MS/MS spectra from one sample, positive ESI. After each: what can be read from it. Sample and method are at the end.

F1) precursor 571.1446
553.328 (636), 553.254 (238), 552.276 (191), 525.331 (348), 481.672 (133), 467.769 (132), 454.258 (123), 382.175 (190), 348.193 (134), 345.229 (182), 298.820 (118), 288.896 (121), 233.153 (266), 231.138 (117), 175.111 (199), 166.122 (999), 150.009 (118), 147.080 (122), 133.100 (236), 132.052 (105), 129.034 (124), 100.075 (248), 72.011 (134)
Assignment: By mass alone: 166.122 C10H16NO+, 100.075 C5H10NO+. tR 503 s.

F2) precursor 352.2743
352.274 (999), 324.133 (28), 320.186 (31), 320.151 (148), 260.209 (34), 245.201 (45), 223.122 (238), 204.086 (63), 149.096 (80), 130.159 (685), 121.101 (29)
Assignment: Formula candidates: C23H34N3+, score 0.29. By mass alone: 149.096 C10H13O+, 130.159 C8H20N+. tR 500 s.

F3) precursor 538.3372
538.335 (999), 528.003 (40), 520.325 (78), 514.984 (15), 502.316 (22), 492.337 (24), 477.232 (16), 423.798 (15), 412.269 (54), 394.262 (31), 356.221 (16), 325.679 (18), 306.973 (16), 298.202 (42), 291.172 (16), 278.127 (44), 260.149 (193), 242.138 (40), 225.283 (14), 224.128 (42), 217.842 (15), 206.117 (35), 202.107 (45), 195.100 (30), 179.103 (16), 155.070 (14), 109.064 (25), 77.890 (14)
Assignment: Ion formula probably C29H48NO8+. tR 481 s.
Possible structures for C29H47NO8 [M+H]+ (probability): 0.23 Sabadine, CC(=O)OC1CCC2(C)C(CCC3C2CC2(O)C4CN5CC(C)CCC5C(C)(O)C4(O)C(O)CC32O)C1O; 0.04 CC1OC(OC2CCC3(C)C(CCC4C3CCC3(C)C5CCC43OC(O)C5CC(=O)O)C2)C(O)C(N)C1O; 0.73 something else
Annotated peaks: 109.064: C7H9O+; 155.070: C8H11O3+; 202.107: C9H16NO4+; 206.117: C12H16NO2+; 224.128: C12H18NO3+; 242.138: C12H20NO4+; 260.149: C12H22NO5+; 291.172: C21H23O+; 412.269: C22H38NO6+; 502.316: C29H44NO6+ loss of 2 H2O; 520.325: C29H46NO7+ loss of H2O; 538.335: C29H48NO8+ (precursor)

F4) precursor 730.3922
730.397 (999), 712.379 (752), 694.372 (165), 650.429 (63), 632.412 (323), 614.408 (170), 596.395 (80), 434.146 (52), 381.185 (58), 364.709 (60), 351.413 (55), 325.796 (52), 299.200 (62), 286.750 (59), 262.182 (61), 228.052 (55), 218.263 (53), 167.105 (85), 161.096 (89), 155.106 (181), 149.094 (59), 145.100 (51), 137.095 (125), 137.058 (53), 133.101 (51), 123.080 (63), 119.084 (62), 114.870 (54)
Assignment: Precursor loses H2O to 712.379. By mass alone: 155.106 C9H15O2+, 145.100 C11H13+, 137.095 C9H13O+, 133.101 C10H13+, 123.080 C8H11O+. tR 504 s.

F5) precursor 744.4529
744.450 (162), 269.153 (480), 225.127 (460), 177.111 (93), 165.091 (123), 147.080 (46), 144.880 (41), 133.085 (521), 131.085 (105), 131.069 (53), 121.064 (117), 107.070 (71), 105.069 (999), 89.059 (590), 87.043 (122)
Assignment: Ion C38H66NO13+, likely [M+NH4]+ of C38H62O13; structure open. tR 521 s.
Possible structures for C38H62O13 [M+NH4]+ (probability): 0.13 CC(c1ccccc1)c1ccc(OCCOCCOCCOCCOCCOCCOCCOCCOCCOCCOCCOCCO)cc1 (in silico); 0.04 OCCOCCOCCOCCOCCOCCOCCOCCOCCOCCOCCOCCOc1ccc(CCc2ccccc2)cc1 (in silico); 0.83 something else
Annotated peaks: 87.043: C4H7O2+; 89.059: C4H9O2+; 105.069: C8H9+; 107.070: C4H11O3+; 121.064: C8H9O+; 131.069: C6H11O3+; 131.085: C10H11+; 133.085: C6H13O3+; 147.080: C10H11O+; 165.091: C10H13O2+; 177.111: C8H17O4+; 225.127: C16H17O+; 269.153: C18H21O2+; 744.450: C38H66NO13+ (precursor)

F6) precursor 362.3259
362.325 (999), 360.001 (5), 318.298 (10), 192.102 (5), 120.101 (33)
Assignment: Ion formula C20H44NO4+; adduct and structure open. tR 498 s.
Possible structures for C20H44NO4 [M]+ (probability): 0.30 CCCCCCCCCCCCOCC(O)C[N+](C)(CCO)CCO; 0.05 (3-dodecoxy-2-hydroxypropyl)-diethoxy-methylazanium, CCCCCCCCCCCCOCC(O)C[N+](C)(OCC)OCC; 0.65 something else
Annotated peaks: 120.101: C5H14NO2+; 362.325: C20H44NO4+ (precursor)

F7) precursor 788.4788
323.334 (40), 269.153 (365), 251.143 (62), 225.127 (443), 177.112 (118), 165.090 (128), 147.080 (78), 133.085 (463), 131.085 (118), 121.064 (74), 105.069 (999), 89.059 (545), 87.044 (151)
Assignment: Ion C40H70NO14+, likely [M+NH4]+ of C40H66O14; structure open. tR 522 s.
Annotated peaks: 87.044: C4H7O2+; 89.059: C4H9O2+; 105.069: C8H9+; 121.064: C8H9O+; 131.085: C10H11+; 133.085: C6H13O3+; 147.080: C10H11O+; 165.090: C10H13O2+; 177.112: C8H17O4+; 225.127: C16H17O+; 269.153: C18H21O2+

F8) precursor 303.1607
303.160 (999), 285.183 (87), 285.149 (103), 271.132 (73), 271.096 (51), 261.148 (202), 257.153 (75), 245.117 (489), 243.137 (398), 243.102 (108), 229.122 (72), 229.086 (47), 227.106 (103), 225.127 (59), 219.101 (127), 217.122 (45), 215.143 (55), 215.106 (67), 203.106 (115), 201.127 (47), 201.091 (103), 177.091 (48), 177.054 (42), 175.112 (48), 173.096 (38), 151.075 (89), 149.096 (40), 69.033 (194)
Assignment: Precursor loses H2O to 285.149. By mass alone: 149.096 C10H13O+, 69.033 C4H5O+. tR 474 s.

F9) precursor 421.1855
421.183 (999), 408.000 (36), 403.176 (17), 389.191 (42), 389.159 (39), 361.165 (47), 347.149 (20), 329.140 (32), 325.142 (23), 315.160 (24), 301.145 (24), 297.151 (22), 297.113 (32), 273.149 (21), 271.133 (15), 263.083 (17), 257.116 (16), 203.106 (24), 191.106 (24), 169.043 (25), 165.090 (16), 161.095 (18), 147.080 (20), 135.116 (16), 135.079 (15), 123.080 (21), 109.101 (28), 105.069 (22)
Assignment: Ion formula probably C22H29O8+. tR 468 s.

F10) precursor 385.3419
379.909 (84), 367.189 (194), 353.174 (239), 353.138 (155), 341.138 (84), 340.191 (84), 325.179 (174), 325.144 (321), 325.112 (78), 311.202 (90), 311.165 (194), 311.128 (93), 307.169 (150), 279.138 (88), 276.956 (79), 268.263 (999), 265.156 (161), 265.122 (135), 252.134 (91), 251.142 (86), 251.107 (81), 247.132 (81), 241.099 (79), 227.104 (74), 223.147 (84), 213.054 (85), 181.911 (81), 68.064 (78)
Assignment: Ion C22H45N2O3+, likely [M+H]+ of C22H44N2O3; structure open. tR 520 s.

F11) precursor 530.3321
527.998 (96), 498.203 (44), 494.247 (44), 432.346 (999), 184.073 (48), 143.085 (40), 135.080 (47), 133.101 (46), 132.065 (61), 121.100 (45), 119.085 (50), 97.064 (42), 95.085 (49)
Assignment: By mass alone: 132.065 C5H10NO3+, 119.085 C9H11+. tR 538 s.

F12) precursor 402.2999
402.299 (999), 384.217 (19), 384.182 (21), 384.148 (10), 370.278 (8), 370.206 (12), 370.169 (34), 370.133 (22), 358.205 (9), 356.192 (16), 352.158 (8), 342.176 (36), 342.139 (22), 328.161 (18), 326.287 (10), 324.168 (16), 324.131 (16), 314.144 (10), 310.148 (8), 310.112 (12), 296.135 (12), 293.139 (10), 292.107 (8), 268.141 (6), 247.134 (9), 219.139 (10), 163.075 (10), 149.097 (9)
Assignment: No annotation. tR 465 s.

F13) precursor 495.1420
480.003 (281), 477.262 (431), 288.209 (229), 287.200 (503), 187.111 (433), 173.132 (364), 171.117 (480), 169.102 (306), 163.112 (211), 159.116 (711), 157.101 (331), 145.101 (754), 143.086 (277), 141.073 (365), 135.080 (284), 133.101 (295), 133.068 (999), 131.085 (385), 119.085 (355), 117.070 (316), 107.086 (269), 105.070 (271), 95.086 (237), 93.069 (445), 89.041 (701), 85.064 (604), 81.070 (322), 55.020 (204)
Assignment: By mass alone: 173.132 C13H17+, 163.112 C11H15O+, 159.116 C12H15+, 145.101 C11H13+, 135.080 C9H11O+, 133.101 C10H13+, 131.085 C10H11+, 119.085 C9H11+, 117.070 C9H9+, 107.086 C8H11+, 105.070 C8H9+, 95.086 C7H11+, 93.069 C7H9+, 85.064 C5H9O+, 81.070 C6H9+. tR 470 s.

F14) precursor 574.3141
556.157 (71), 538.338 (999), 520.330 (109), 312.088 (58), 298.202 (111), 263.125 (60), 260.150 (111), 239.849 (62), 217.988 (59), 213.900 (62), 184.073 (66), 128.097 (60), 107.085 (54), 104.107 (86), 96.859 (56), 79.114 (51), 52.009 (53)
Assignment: By mass alone: 107.085 C8H11+, 104.107 C5H14NO+. tR 480 s.

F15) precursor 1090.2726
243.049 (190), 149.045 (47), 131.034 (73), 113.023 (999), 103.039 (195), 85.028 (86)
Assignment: By mass alone: 113.023 C5H5O3+, 103.039 C4H7O3+, 85.028 C4H5O2+. tR 498 s.

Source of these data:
Source given for the study: environmental samples
Mass spectrometer: LTQ Orbitrap Elite
Extract: PPL solid-phase extraction
Material: seawater dissolved organic matter
Method: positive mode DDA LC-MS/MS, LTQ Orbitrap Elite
Setting: coastal pier, diel sampling
Data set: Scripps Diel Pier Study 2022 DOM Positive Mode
